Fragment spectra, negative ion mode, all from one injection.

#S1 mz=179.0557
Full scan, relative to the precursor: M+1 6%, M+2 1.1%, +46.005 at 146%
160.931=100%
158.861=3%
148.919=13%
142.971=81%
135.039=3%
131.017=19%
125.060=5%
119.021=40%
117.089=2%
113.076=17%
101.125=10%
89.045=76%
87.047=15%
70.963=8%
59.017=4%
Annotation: Best ion formula, uncertain: C6H11O6-. This scan alone may not settle the call. Some main peaks are unassigned, so the spectrum may be mixed. It comes off at 27.2 min. Energy setting: 35.

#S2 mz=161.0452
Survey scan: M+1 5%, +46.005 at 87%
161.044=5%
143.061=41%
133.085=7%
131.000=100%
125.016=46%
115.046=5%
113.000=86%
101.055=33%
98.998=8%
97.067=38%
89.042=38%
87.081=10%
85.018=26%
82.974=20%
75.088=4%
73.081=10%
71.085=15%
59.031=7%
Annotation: Best ion formula, uncertain: C6H9O5-. Another ion of the same compound would help confirm this. Some main peaks are unassigned, so the spectrum may be mixed. It comes off at 26.8 min. Energy setting: 35.

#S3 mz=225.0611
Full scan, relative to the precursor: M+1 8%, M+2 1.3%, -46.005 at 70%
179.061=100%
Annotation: Best ion formula, uncertain: C7H13O8-. Another ion of the same compound would help confirm this. Some main peaks are unassigned, so the spectrum may be mixed. It comes off at 27.1 min. Energy setting: 35.

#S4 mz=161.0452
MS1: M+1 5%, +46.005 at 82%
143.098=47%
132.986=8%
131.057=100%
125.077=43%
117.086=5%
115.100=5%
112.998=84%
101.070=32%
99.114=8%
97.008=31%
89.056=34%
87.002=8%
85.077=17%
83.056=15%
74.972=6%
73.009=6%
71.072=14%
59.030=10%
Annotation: Best ion formula, uncertain: C6H9O5-. This scan alone may not settle the call. Some main peaks are unassigned, so the spectrum may be mixed. It comes off at 27.4 min. Energy setting: 35.

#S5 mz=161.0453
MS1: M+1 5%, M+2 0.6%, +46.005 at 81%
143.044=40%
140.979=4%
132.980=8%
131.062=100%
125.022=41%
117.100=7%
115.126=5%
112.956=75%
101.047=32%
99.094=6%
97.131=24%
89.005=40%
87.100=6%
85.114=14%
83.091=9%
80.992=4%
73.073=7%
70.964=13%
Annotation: Best ion formula, uncertain: C6H9O5-. This scan alone may not settle the call. Some main peaks are unassigned, so the spectrum may be mixed. It comes off at 27.3 min. Energy setting: 35.

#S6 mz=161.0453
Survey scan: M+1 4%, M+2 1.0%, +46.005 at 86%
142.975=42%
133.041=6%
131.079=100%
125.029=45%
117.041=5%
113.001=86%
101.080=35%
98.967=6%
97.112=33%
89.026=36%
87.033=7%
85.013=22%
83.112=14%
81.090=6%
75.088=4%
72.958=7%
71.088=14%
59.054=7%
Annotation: Best ion formula, uncertain: C6H9O5-. This scan alone may not settle the call. Some main peaks are unassigned, so the spectrum may be mixed. It comes off at 27.2 min. Energy setting: 35.

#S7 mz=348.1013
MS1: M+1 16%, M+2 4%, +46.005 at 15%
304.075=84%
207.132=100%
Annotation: Best ion formula, uncertain: C16H18N3O4S-. This scan alone may not settle the call. Some main peaks are unassigned, so the spectrum may be mixed. It comes off at 27.0 min. Energy setting: 35.

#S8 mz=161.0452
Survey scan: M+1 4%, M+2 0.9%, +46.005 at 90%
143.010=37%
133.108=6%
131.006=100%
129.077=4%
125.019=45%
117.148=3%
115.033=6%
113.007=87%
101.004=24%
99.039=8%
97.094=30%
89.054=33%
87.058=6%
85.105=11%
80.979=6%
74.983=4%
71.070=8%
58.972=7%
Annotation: Best ion formula, uncertain: C6H9O5-. Another ion of the same compound would help confirm this. Some main peaks are unassigned, so the spectrum may be mixed. It comes off at 27.0 min. Energy setting: 35.

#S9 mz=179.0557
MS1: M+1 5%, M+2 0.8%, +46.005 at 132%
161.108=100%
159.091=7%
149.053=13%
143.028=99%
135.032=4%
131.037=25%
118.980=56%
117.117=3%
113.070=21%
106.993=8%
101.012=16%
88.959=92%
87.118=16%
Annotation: Best ion formula, uncertain: C6H11O6-. This scan alone may not settle the call. Some main peaks are unassigned, so the spectrum may be mixed. It comes off at 26.9 min. Energy setting: 35.

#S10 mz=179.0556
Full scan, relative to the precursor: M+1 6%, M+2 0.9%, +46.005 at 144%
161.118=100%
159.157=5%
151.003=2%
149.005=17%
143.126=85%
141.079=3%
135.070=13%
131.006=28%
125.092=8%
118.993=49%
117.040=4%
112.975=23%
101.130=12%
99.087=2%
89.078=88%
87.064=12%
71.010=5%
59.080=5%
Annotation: Best ion formula, uncertain: C6H11O6-. Another ion of the same compound would help confirm this. Some main peaks are unassigned, so the spectrum may be mixed. It comes off at 26.8 min. Energy setting: 35.

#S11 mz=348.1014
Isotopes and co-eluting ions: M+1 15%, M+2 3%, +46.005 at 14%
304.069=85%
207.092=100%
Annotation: Tentatively Ampicillin, CC1(C)SC2C(NC(=O)C(N)c3ccccc3)C(=O)N2C1C(=O)O or a related isomer (C16H19N3O4S, [M-H]-). This scan alone may not settle the call. It comes off at 26.9 min. Energy setting: 35.
Possible structures for C16H19N3O4S [M-H]- (probability): Ampicillin, CC1(C)SC2C(NC(=O)C(N)c3ccccc3)C(=O)N2C1C(=O)O (0.68); Penicillin T, CC1(C)SC2C(NC(=O)Cc3ccc(N)cc3)C(=O)N2C1C(=O)O (0.03); none of these (0.29)
Fragment ions: 207.092: C14H11N2-

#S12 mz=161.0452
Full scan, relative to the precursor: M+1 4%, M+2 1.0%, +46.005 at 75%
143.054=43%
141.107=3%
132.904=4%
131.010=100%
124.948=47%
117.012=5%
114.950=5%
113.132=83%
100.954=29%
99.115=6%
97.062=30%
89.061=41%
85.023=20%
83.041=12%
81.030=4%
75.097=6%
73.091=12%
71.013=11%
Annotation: Best ion formula, uncertain: C6H9O5-. Some main peaks are unassigned, so the spectrum may be mixed. It comes off at 26.8 min. Energy setting: 35.

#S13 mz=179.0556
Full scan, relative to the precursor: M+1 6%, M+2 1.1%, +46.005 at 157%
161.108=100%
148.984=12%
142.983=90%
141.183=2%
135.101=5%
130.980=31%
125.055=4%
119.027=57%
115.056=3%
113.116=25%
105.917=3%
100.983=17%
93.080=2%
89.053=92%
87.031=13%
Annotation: Best ion formula, uncertain: C6H11O6-. This scan alone may not settle the call. Some main peaks are unassigned, so the spectrum may be mixed. It comes off at 26.8 min. Energy setting: 35.

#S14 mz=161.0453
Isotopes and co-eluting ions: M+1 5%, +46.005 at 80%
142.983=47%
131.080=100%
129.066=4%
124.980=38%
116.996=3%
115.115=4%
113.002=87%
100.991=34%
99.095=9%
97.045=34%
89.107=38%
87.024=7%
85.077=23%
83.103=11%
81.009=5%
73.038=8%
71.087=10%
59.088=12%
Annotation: Best ion formula, uncertain: C6H9O5-. This scan alone may not settle the call. Some main peaks are unassigned, so the spectrum may be mixed. It comes off at 27.1 min. Energy setting: 35.

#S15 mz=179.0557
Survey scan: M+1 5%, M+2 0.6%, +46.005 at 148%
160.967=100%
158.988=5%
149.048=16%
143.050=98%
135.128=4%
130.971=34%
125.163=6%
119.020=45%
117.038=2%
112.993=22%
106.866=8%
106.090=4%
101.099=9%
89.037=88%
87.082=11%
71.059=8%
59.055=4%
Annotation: Best ion formula, uncertain: C6H11O6-. Another ion of the same compound would help confirm this. Some main peaks are unassigned, so the spectrum may be mixed. It comes off at 26.7 min. Energy setting: 35.

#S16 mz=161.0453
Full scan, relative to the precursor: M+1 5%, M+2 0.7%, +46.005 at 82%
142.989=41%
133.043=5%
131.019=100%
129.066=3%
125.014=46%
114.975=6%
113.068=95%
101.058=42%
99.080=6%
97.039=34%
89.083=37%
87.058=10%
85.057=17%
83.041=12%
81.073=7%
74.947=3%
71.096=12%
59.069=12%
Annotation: Best ion formula, uncertain: C6H9O5-. This scan alone may not settle the call. Some main peaks are unassigned, so the spectrum may be mixed. It comes off at 27.2 min. Energy setting: 35.

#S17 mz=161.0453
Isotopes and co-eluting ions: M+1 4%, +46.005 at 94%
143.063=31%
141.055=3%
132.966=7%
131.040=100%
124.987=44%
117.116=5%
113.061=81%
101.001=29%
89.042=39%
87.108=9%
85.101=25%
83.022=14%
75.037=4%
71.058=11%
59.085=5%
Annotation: Best ion formula, uncertain: C6H9O5-. This scan alone may not settle the call. Some main peaks are unassigned, so the spectrum may be mixed. It comes off at 27.0 min. Energy setting: 35.

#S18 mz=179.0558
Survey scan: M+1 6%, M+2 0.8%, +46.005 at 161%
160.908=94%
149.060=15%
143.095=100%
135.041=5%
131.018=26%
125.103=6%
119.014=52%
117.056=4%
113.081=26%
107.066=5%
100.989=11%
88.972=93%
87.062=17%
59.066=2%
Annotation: Best ion formula, uncertain: C6H11O6-. This scan alone may not settle the call. Some main peaks are unassigned, so the spectrum may be mixed. It comes off at 27.0 min. Energy setting: 35.

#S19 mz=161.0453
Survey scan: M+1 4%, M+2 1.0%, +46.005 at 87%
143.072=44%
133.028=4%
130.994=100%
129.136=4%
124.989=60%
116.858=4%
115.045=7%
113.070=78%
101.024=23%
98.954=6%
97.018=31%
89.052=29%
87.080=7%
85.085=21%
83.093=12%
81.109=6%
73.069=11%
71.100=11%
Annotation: Best ion formula, uncertain: C6H9O5-. This scan alone may not settle the call. Some main peaks are unassigned, so the spectrum may be mixed. It comes off at 27.0 min. Energy setting: 35.

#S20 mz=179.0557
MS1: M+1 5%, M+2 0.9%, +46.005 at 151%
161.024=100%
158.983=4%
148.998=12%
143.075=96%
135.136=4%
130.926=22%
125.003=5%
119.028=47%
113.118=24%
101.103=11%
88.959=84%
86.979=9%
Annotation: Best ion formula, uncertain: C6H11O6-. This scan alone may not settle the call. Some main peaks are unassigned, so the spectrum may be mixed. It comes off at 27.0 min. Energy setting: 35.

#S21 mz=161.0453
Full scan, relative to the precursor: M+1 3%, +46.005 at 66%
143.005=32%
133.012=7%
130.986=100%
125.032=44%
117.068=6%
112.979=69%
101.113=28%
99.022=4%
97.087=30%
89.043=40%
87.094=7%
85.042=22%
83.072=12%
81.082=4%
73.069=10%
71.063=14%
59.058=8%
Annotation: Best ion formula, uncertain: C6H9O5-. Another ion of the same compound would help confirm this. Some main peaks are unassigned, so the spectrum may be mixed. It comes off at 26.9 min. Energy setting: 35.

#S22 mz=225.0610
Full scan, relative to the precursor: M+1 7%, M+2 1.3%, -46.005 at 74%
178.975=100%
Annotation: Best ion formula, uncertain: C7H13O8-. This scan alone may not settle the call. Some main peaks are unassigned, so the spectrum may be mixed. It comes off at 26.9 min. Energy setting: 35.

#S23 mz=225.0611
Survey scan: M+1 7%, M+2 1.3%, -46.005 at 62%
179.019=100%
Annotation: Best ion formula, uncertain: C7H13O8-. Another ion of the same compound would help confirm this. It comes off at 27.0 min. Energy setting: 35.
Fragment ions: 179.019: C5H7O7- (C2H6O lost)

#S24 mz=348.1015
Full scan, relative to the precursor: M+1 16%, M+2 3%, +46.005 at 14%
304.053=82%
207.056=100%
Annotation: Tentatively Ampicillin, CC1(C)SC2C(NC(=O)C(N)c3ccccc3)C(=O)N2C1C(=O)O or a related isomer (C16H19N3O4S, [M-H]-). This scan alone may not settle the call. It comes off at 27.0 min. Energy setting: 35.
Possible structures for C16H19N3O4S [M-H]- (probability): Ampicillin, CC1(C)SC2C(NC(=O)C(N)c3ccccc3)C(=O)N2C1C(=O)O (0.68); Penicillin T, CC1(C)SC2C(NC(=O)Cc3ccc(N)cc3)C(=O)N2C1C(=O)O (0.03); none of these (0.29)
Fragment ions: 207.056: C13H7N2O-

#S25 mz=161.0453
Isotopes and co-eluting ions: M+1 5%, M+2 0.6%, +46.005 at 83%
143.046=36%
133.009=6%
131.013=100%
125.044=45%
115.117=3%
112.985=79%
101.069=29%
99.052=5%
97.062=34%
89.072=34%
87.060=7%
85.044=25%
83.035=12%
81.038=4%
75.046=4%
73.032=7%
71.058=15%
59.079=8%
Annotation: Best ion formula, uncertain: C6H9O5-. Another ion of the same compound would help confirm this. Some main peaks are unassigned, so the spectrum may be mixed. It comes off at 26.8 min. Energy setting: 35.

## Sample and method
Listed for the study as a whole: Jatropha curcas, blank sample
Mass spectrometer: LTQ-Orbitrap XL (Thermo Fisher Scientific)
This injection: isolate: KDRI2022_SE15_JC0003; tissue: fruit; organism: Jatropha curcas
Study: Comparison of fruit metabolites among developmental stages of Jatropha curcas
